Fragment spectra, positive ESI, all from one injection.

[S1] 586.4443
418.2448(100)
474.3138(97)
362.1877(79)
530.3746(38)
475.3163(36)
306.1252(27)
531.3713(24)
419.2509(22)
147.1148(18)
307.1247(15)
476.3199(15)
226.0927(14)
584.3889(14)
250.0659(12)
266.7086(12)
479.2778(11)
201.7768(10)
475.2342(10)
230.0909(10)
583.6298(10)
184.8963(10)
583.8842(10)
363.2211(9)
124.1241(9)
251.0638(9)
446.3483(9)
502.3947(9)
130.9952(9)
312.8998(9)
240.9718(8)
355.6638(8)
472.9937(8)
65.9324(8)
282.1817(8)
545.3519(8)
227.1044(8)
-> Best ion formula, uncertain: C36H61NO3P+. A better scan would help confirm this. Elutes at 516 s.
Fragment ions: 147.1148: C11H15+ | 230.0909: C10H17NO3P+ | 362.1877: C20H29NO3P+ | 418.2448: C24H37NO3P+ | 474.3138: C28H45NO3P+ | 530.3746: C32H53NO3P+ (loss of C4H8)

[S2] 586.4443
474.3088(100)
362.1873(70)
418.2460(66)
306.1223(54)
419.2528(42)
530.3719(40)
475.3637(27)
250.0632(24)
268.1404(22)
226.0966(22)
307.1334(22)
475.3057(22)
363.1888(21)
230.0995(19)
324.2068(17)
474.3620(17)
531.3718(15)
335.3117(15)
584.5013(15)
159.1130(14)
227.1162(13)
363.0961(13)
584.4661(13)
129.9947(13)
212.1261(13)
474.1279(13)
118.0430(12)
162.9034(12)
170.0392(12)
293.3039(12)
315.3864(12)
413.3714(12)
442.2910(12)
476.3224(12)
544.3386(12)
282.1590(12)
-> Best ion formula, uncertain: C36H61NO3P+. A better scan would help confirm this. Elutes at 514 s.
Fragment ions: 306.1223: C16H21NO3P+ | 362.1873: C20H29NO3P+ | 418.2460: C24H37NO3P+ | 474.3088: C28H45NO3P+ | 476.3224: C28H47NO3P+ | 530.3719: C32H53NO3P+ (loss of C4H8)

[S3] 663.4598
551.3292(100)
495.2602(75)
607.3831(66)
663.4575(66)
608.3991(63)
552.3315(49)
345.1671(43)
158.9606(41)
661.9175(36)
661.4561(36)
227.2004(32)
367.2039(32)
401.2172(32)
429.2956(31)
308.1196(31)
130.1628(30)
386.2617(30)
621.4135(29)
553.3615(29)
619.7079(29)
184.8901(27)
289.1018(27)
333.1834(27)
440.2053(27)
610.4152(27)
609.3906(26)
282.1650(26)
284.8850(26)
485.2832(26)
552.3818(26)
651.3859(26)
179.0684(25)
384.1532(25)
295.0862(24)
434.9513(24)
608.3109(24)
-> Best ion formula, uncertain: C42H64O4P+. A better scan would help confirm this. Elutes at 516 s.

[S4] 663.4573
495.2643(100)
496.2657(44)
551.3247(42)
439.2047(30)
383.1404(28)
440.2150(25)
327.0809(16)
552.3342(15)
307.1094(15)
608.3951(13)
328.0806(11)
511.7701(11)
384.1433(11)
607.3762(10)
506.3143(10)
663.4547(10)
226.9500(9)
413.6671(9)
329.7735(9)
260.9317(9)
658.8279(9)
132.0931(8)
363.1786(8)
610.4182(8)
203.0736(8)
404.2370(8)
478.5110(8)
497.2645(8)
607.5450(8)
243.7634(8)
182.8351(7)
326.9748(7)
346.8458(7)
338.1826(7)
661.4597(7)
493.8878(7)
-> Ion C42H64O4P+, likely [M+H]+ of C42H63O4P; structure open. Elutes at 535 s.
Candidates for C42H63O4P [M+H]+, with the chance of each: Tris(2,4-di-tert-butylphenyl)phosphate, CC(C)(C)c1ccc(OP(=O)(Oc2ccc(C(C)(C)C)cc2C(C)(C)C)Oc2ccc(C(C)(C)C)cc2C(C)(C)C)c(C(C)(C)C)c1: 0.32 | tris(2,5-ditert-butylphenyl) phosphate, CC(C)(C)c1ccc(C(C)(C)C)c(OP(=O)(Oc2cc(C(C)(C)C)ccc2C(C)(C)C)Oc2cc(C(C)(C)C)ccc2C(C)(C)C)c1: 0.05 | tris(2,6-ditert-butylphenyl) phosphate, CC(C)(C)c1cccc(C(C)(C)C)c1OP(=O)(Oc1c(C(C)(C)C)cccc1C(C)(C)C)Oc1c(C(C)(C)C)cccc1C(C)(C)C: 0.04 | something else: 0.59
Fragment ions: 383.1404: C22H24O4P+ | 439.2047: C26H32O4P+ | 495.2643: C30H40O4P+ | 551.3247: C34H48O4P+ | 663.4547: precursor

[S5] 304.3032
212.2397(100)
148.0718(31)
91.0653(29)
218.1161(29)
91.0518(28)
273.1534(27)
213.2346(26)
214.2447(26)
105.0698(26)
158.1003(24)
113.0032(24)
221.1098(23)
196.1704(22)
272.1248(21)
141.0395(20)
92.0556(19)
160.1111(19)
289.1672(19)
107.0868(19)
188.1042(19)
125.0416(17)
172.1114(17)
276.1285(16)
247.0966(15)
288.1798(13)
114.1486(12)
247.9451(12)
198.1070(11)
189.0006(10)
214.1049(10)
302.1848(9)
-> Best ion formula, uncertain: C21H38N+. A better scan would help confirm this. Some main peaks are unassigned, so the spectrum may be mixed. Elutes at 518 s.

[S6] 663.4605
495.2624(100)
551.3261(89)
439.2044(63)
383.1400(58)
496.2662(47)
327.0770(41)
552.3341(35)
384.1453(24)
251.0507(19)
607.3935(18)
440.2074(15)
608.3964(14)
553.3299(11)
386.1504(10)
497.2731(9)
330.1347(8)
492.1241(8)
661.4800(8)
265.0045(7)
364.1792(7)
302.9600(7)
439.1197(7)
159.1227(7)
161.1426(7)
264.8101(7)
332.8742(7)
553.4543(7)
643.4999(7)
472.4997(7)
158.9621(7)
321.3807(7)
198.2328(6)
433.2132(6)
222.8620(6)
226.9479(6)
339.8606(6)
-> [M+H]+ of C42H63O4P; best candidate, uncertain: Tris(2,4-di-tert-butylphenyl)phosphate, CC(C)(C)c1ccc(OP(=O)(Oc2ccc(C(C)(C)C)cc2C(C)(C)C)Oc2ccc(C(C)(C)C)cc2C(C)(C)C)c(C(C)(C)C)c1. A better scan would help confirm this. Elutes at 536 s.
Candidates for C42H63O4P [M+H]+, with the chance of each: Tris(2,4-di-tert-butylphenyl)phosphate, CC(C)(C)c1ccc(OP(=O)(Oc2ccc(C(C)(C)C)cc2C(C)(C)C)Oc2ccc(C(C)(C)C)cc2C(C)(C)C)c(C(C)(C)C)c1: 0.68 | tris(3,5-ditert-butylphenyl) phosphate, CC(C)(C)c1cc(OP(=O)(Oc2cc(C(C)(C)C)cc(C(C)(C)C)c2)Oc2cc(C(C)(C)C)cc(C(C)(C)C)c2)cc(C(C)(C)C)c1: 0.03 | something else: 0.29
Fragment ions: 383.1400: C22H24O4P+ | 439.2044: C26H32O4P+ | 495.2624: C30H40O4P+ | 551.3261: C34H48O4P+ | 607.3935: C38H56O4P+ (loss of C4H8)

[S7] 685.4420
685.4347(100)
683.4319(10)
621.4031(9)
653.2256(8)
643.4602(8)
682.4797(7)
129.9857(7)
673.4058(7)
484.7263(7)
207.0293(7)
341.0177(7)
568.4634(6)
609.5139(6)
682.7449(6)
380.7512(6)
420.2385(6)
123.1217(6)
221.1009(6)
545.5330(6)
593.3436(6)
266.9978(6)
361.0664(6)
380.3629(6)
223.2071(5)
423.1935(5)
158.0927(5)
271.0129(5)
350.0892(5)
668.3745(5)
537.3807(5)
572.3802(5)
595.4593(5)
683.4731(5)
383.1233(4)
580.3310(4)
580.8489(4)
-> Best ion formula, uncertain: C42H63NaO4P+. This ion alone may not settle the call. Elutes at 533 s.

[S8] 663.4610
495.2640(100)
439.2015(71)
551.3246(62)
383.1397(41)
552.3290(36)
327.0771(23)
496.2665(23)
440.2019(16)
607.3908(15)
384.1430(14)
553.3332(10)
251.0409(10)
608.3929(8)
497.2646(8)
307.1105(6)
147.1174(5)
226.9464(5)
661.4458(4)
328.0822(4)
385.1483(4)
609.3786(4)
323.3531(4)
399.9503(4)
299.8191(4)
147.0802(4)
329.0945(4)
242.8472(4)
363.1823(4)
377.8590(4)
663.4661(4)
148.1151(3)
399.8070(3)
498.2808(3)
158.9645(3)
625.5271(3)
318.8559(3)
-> Best ion formula, uncertain: C42H64O4P+. A better scan would help confirm this. Elutes at 537 s.
Candidates for C42H63O4P [M+H]+, with the chance of each: Tris(2,4-di-tert-butylphenyl)phosphate, CC(C)(C)c1ccc(OP(=O)(Oc2ccc(C(C)(C)C)cc2C(C)(C)C)Oc2ccc(C(C)(C)C)cc2C(C)(C)C)c(C(C)(C)C)c1: 0.13 | something else: 0.87
Fragment ions: 147.1174: C11H15+ | 383.1397: C22H24O4P+ | 439.2015: C26H32O4P+ | 495.2640: C30H40O4P+ | 551.3246: C34H48O4P+ | 607.3908: C38H56O4P+ (loss of C4H8)

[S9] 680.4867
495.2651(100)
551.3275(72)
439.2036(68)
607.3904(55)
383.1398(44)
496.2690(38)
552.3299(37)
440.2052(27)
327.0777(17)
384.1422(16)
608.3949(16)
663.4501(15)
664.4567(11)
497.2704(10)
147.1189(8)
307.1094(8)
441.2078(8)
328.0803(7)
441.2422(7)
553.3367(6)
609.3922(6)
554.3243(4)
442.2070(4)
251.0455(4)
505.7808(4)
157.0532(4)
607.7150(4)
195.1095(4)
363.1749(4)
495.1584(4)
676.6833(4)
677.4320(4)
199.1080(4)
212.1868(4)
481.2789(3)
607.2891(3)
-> Likely Tris(2,4-di-tert-butylphenyl)phosphate, CC(C)(C)c1ccc(OP(=O)(Oc2ccc(C(C)(C)C)cc2C(C)(C)C)Oc2ccc(C(C)(C)C)cc2C(C)(C)C)c(C(C)(C)C)c1 (C42H63O4P, [M+NH4]+). Likely class: Organic phosphoric acids and derivatives. Elutes at 537 s.
Candidates for C42H63O4P [M+NH4]+, with the chance of each: Tris(2,4-di-tert-butylphenyl)phosphate, CC(C)(C)c1ccc(OP(=O)(Oc2ccc(C(C)(C)C)cc2C(C)(C)C)Oc2ccc(C(C)(C)C)cc2C(C)(C)C)c(C(C)(C)C)c1: 0.83 | something else: 0.17
Fragment ions: 383.1398: C22H24O4P+ | 439.2036: C26H32O4P+ | 495.2651: C30H40O4P+ | 551.3275: C34H48O4P+ | 553.3367: C34H50O4P+ | 607.3904: C38H56O4P+ (loss of C4H11N) | 663.4501: C42H64O4P+ (loss of NH3)

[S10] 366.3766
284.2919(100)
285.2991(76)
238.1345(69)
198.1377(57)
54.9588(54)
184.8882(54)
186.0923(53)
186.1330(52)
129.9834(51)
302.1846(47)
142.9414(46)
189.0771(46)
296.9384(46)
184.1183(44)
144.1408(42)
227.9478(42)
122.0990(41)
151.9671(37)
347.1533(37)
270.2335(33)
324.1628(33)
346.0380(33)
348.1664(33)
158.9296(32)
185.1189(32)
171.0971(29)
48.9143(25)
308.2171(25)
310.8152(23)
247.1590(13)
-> Best ion formula, uncertain: C24H48NO+. A better scan would help confirm this. Some main peaks are unassigned, so the spectrum may be mixed. Elutes at 515 s.

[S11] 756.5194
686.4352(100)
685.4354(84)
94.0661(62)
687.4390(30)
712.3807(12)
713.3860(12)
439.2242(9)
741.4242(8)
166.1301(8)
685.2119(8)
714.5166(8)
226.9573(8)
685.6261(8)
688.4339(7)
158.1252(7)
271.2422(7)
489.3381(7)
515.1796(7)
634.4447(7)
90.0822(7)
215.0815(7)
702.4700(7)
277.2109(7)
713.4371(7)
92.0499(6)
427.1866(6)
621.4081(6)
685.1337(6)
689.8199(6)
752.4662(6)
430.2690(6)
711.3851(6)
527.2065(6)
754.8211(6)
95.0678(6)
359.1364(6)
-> Best ion formula, uncertain: C48H70NO6+. Elutes at 539 s.
Candidates for C48H69NO6 [M+H]+, with the chance of each: CCCCCOc1cc2c3cc(OCCCCC)c(OCCCCC)cc3c3c(cc(OCCCCC)c4oc(CCCC)nc43)c2cc1OCCCCC: 0.14 | something else: 0.86
Fragment ions: 92.0499: C6H6N+ | 94.0661: C6H8N+ | 271.2422: C20H31+ | 427.1866: C28H27O4+ | 439.2242: C30H31O3+ | 489.3381: C33H45O3+ | 621.4081: C39H57O6+ | 634.4447: C40H60NO5+ | 686.4352: C43H60NO6+ (loss of C5H10) | 702.4700: C44H64NO6+ (loss of C4H6)

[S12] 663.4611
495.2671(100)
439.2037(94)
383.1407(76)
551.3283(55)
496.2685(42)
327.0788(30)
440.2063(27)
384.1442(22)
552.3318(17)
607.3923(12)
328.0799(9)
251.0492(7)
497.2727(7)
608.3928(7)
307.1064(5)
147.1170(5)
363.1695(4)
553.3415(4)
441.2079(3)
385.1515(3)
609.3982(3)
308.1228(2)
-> Likely Tris(2,4-di-tert-butylphenyl)phosphate, CC(C)(C)c1ccc(OP(=O)(Oc2ccc(C(C)(C)C)cc2C(C)(C)C)Oc2ccc(C(C)(C)C)cc2C(C)(C)C)c(C(C)(C)C)c1 (C42H63O4P, [M+H]+). Likely class: Organic phosphoric acids and derivatives. Elutes at 540 s.
Candidates for C42H63O4P [M+H]+, with the chance of each: Tris(2,4-di-tert-butylphenyl)phosphate, CC(C)(C)c1ccc(OP(=O)(Oc2ccc(C(C)(C)C)cc2C(C)(C)C)Oc2ccc(C(C)(C)C)cc2C(C)(C)C)c(C(C)(C)C)c1: 0.82 | something else: 0.18
Fragment ions: 147.1170: C11H15+ | 307.1064: C16H20O4P+ | 383.1407: C22H24O4P+ | 439.2037: C26H32O4P+ | 495.2671: C30H40O4P+ | 551.3283: C34H48O4P+ | 607.3923: C38H56O4P+ (loss of C4H8)

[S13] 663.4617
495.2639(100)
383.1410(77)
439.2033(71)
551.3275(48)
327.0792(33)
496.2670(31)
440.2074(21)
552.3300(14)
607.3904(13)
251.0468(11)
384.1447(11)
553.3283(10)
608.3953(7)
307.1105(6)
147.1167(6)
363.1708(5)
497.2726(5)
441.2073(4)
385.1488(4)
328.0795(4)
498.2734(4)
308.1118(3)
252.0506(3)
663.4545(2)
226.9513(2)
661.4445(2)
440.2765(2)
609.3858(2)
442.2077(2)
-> Likely Tris(2,4-di-tert-butylphenyl)phosphate, CC(C)(C)c1ccc(OP(=O)(Oc2ccc(C(C)(C)C)cc2C(C)(C)C)Oc2ccc(C(C)(C)C)cc2C(C)(C)C)c(C(C)(C)C)c1 (C42H63O4P, [M+H]+). Likely class: Organic phosphoric acids and derivatives. Elutes at 538 s.
Candidates for C42H63O4P [M+H]+, with the chance of each: Tris(2,4-di-tert-butylphenyl)phosphate, CC(C)(C)c1ccc(OP(=O)(Oc2ccc(C(C)(C)C)cc2C(C)(C)C)Oc2ccc(C(C)(C)C)cc2C(C)(C)C)c(C(C)(C)C)c1: 0.82 | something else: 0.18
Fragment ions: 147.1167: C11H15+ | 383.1410: C22H24O4P+ | 439.2033: C26H32O4P+ | 495.2639: C30H40O4P+ | 551.3275: C34H48O4P+ | 607.3904: C38H56O4P+ (loss of C4H8) | 663.4545: precursor

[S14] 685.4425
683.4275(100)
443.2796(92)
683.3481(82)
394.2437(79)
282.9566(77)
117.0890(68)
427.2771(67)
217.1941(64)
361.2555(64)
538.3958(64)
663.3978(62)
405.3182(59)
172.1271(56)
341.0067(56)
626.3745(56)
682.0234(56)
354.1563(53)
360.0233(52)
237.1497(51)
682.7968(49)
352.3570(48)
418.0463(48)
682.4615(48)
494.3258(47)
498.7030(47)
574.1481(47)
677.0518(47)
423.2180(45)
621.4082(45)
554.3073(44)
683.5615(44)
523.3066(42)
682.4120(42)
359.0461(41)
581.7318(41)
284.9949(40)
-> Best ion formula, uncertain: C42H63NaO4P+. This ion alone may not settle the call. Elutes at 531 s.

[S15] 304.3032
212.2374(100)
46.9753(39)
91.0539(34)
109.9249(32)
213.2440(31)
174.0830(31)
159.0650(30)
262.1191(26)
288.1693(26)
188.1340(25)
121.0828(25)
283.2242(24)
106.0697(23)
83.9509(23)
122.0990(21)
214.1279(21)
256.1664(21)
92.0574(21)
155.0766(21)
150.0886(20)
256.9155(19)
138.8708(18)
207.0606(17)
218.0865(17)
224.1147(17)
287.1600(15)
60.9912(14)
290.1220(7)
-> Best ion formula, uncertain: C21H38N+. A better scan would help confirm this. Some main peaks are unassigned, so the spectrum may be mixed. Elutes at 535 s.

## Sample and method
Mass spectrometer: maXis
Study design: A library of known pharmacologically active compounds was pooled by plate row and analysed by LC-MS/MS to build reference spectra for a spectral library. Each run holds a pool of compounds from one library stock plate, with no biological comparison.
Run details: run type: standard; dose: 10 µM; extract: methanol
Dataset: NIH Pharmacologically Active Library
